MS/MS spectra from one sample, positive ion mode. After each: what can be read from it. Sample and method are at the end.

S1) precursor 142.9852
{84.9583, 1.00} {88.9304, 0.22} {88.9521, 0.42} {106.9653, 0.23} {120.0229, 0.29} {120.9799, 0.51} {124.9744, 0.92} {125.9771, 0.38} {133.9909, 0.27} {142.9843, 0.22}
Reads as inorganic or metal-containing ion. This scan alone may not settle the call. Retention 88 s.

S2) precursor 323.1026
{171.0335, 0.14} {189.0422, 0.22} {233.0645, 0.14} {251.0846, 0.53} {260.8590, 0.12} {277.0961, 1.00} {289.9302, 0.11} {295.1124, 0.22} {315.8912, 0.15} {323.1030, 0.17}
C18H15N2O4+; most likely C18H14N2O4 as [M+H]+. No structure assigned. This scan alone may not settle the call. Retention 81 s.
Assigned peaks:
m/z 251.0846 C15H11N2O2+ loss of C3H4O2
m/z 277.0961 C17H13N2O2+ loss of CH2O2
m/z 323.1030 C18H15N2O4+ precursor
Structure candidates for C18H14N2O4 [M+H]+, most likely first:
CC(C(=O)O)N1C(=O)c2ccccc2N2C(=O)c3ccccc3C21 (in silico) 0.12
other 0.88

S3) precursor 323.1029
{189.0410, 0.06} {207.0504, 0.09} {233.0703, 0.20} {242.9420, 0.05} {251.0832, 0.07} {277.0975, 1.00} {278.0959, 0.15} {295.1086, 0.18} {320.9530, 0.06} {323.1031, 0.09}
C18H15N2O4+; most likely C18H14N2O4 as [M+H]+. No structure assigned. This scan alone may not settle the call. Retention 84 s.
Assigned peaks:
m/z 233.0703 C15H9N2O+ loss of C3H6O3
m/z 251.0832 C15H11N2O2+ loss of C3H4O2
m/z 277.0975 C17H13N2O2+ loss of CH2O2
m/z 295.1086 C17H15N2O3+ loss of CO
m/z 323.1031 C18H15N2O4+ precursor
Structure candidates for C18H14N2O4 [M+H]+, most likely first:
CC(C(=O)O)N1C(=O)c2ccccc2N2C(=O)c3ccccc3C21 (in silico) 0.12
other 0.88

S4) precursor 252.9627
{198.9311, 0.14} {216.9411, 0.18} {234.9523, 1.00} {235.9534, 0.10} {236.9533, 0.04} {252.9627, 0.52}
Reads as inorganic or metal-containing ion. Retention 83 s.

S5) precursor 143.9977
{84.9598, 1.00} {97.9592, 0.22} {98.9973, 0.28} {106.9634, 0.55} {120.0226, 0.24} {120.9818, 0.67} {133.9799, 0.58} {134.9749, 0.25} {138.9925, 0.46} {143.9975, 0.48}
Reads as inorganic or metal-containing ion. This scan alone may not settle the call. Retention 81 s.

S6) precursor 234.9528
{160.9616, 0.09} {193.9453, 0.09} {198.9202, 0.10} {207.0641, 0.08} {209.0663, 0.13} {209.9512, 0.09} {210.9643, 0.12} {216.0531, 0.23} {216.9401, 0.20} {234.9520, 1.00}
Reads as inorganic or metal-containing ion. This scan alone may not settle the call. Retention 87 s.

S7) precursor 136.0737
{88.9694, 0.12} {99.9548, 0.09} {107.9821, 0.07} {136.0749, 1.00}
Best ion formula, uncertain: C6H11NNaO+. This ion alone may not settle the call. Retention 82 s.

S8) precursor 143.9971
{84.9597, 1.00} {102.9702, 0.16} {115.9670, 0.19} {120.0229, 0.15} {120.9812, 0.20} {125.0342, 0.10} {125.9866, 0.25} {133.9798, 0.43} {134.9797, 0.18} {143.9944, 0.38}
Reads as inorganic or metal-containing ion. Retention 82 s.

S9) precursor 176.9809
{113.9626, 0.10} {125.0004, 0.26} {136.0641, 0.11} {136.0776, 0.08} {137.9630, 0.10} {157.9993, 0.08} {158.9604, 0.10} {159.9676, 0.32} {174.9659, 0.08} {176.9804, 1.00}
Reads as inorganic or metal-containing ion. This scan alone may not settle the call. Retention 82 s.

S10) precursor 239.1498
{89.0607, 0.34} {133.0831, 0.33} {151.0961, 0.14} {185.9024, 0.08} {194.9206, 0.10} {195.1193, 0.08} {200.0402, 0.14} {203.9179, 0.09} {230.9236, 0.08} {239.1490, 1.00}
The ion is C10H23O6+. This scan alone may not settle the call. Retention 84 s.

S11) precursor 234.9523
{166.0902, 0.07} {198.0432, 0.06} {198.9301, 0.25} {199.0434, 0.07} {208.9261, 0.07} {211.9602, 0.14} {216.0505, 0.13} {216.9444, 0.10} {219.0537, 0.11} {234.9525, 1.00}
Reads as inorganic or metal-containing ion. This scan alone may not settle the call. Retention 84 s.

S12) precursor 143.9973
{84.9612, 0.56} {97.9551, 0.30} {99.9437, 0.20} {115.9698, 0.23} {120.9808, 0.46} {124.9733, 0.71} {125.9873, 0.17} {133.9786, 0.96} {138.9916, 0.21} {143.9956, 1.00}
Reads as inorganic or metal-containing ion. Retention 86 s.

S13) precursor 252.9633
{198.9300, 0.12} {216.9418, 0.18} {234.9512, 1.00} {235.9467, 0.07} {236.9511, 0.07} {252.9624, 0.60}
Reads as inorganic or metal-containing ion. Retention 82 s.

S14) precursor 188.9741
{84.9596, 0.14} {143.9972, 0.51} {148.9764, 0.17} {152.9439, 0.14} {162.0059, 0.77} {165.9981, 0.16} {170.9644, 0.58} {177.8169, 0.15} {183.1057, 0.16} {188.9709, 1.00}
Reads as inorganic or metal-containing ion. This scan alone may not settle the call. Retention 88 s.

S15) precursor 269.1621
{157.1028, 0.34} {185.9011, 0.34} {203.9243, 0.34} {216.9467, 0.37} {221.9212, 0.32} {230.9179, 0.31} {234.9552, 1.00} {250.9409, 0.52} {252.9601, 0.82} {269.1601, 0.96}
Best ion formula, uncertain: C11H25O7+. This scan alone may not settle the call. Some main peaks are unassigned, so the spectrum may be mixed. Retention 78 s.

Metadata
Sample origin: Homo sapiens
Acquired on: maXis
Preparation in this study: Skin swabbed with moist swab (50% ethanol), extracted in ethanol-water 1:1, internal standards sulfadimethoxine and sulfachloropyridazine; reverse phase C18, ESI positive, maXis QTOF.
Material: facial skin swab
Extract: ethanol-water 1:1
Clinical group: healthy
Method: C18 reverse phase, ESI positive, maXis
Dataset: Shiseido skin samples
